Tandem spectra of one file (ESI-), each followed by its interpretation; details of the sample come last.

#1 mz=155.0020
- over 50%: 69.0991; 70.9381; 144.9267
Tentative composition C3H7O5S-. A better scan would help confirm this. Observed at 743 s. Collision energy 77.

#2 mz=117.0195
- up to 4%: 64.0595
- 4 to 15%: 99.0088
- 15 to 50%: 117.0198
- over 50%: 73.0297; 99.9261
Main product ions: 99.0088 C4H3O3-, 73.0297 C3H5O2-. Tentatively Succinic acid, O=C(O)CCC(=O)O (C4H6O4, [M-H]-). The spectrum may be mixed. Observed at 743 s. Collision energy 77.
Candidates for C4H6O4 [M-H]-, with the chance of each: Succinic acid, O=C(O)CCC(=O)O 0.60 | something else 0.40

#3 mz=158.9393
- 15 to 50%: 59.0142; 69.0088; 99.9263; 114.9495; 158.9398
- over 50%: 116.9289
Reads as inorganic or metal-containing ion. Observed at 743 s. Collision energy 77.

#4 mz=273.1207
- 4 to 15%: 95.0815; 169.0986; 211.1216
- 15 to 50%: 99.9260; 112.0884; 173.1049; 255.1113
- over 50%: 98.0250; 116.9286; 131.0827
Fragment formulas: 173.1049 C6H13N4O2-, 131.0827 C5H11N2O2-, 112.0884 C5H10N3-, 98.0250 C4H4NO2-. C10H17N4O5-; most likely C10H18N4O5 as [M-H]-. No structure assigned. Likely class: Carboxylic acids and derivatives. Observed at 743 s. Collision energy 77.
Candidates for C10H18N4O5 [M-H]-, with the chance of each: 5-carbamimidamido-2-(3-carboxypropanoylamino)pentanoic acid, NC(N)=NCCCC(NC(=O)CCC(=O)O)C(=O)O 0.37 | something else 0.63

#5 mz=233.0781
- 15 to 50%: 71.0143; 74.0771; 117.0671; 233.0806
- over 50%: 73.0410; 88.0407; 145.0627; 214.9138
Fragment formulas: 145.0627 C5H9N2O3-, 117.0671 C4H9N2O2-, 88.0407 C3H6NO2-, 73.0410 C2H5N2O-. C8H13N2O6-; most likely C8H14N2O6 as [M-H]-. No structure assigned. Likely class: Carboxylic acids and derivatives. Observed at 743 s. Collision energy 77.
Candidates for C8H14N2O6 [M-H]-, with the chance of each: Thr-Asp, CC(O)C(N)C(=O)NC(CC(=O)O)C(=O)O 0.48 | something else 0.52

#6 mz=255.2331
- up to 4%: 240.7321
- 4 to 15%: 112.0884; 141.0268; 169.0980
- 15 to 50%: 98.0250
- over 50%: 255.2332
Tentative composition C16H31O2-. May be an in-source fragment. Observed at 744 s. Collision energy 77.

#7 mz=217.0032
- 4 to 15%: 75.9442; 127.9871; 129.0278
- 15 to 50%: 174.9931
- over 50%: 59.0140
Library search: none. Formula candidates: C5H5N4O4S-, score 0.13; C4H11O6P2-, score 0.12. Mass differences fit C2H2O to 174.9931. Observed at 744 s. Collision energy 77.

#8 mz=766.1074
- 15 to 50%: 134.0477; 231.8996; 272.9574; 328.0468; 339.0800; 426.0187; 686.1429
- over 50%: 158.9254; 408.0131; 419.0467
Assigned ions: 686.1429 C21H34N7O13P2S-, 134.0477 C5H4N5-. [M-H]- of C21H36N7O16P3S, probably Coenzyme a, CC(C)(COP(=O)(O)OP(=O)(O)OCC1OC(n2cnc3c(N)ncnc32)C(O)C1OP(=O)(O)O)C(O)C(=O)NCCC(=O)NCCS. Likely class: Purine nucleotides. Observed at 744 s. Collision energy 77.
Candidates for C21H36N7O16P3S [M-H]-, with the chance of each: Coenzyme a, CC(C)(COP(=O)(O)OP(=O)(O)OCC1OC(n2cnc3c(N)ncnc32)C(O)C1OP(=O)(O)O)C(O)C(=O)NCCC(=O)NCCS 0.75 | something else 0.25

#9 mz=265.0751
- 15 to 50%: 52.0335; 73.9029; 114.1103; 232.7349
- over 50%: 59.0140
Tentative composition C10H17O6S-. A better scan would help confirm this. Some main peaks are unassigned, so the spectrum may be mixed. Observed at 745 s. Collision energy 77.

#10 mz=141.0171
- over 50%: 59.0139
Tentative composition C4H6NaO4-. This ion alone may not settle the call. Observed at 745 s. Collision energy 77.

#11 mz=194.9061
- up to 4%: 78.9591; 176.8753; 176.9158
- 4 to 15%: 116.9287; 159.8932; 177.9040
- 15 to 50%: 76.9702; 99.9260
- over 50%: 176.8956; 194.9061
Reads as inorganic or metal-containing ion. Observed at 745 s. Collision energy 77.

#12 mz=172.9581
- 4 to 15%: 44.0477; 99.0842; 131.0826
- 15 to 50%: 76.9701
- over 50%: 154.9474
Tentative composition C2H5O5S2-. A better scan would help confirm this. Observed at 745 s. Collision energy 77.

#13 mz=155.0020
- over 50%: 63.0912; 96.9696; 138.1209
Tentative composition C3H7O5S-. A better scan would help confirm this. Observed at 746 s. Collision energy 77.

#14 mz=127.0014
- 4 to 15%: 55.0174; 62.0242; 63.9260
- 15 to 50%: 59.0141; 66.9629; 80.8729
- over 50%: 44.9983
Probably not a sample metabolite as such: salt cluster ion, C3H4O4Na-. Observed at 746 s. Collision energy 77.

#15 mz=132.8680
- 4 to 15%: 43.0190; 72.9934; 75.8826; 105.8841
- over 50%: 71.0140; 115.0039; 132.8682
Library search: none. Formula: undetermined. The spectrum may be mixed. Observed at 746 s. Collision energy 77.

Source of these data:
Acquired on: Thermo Orbitrap Exploris 240
Run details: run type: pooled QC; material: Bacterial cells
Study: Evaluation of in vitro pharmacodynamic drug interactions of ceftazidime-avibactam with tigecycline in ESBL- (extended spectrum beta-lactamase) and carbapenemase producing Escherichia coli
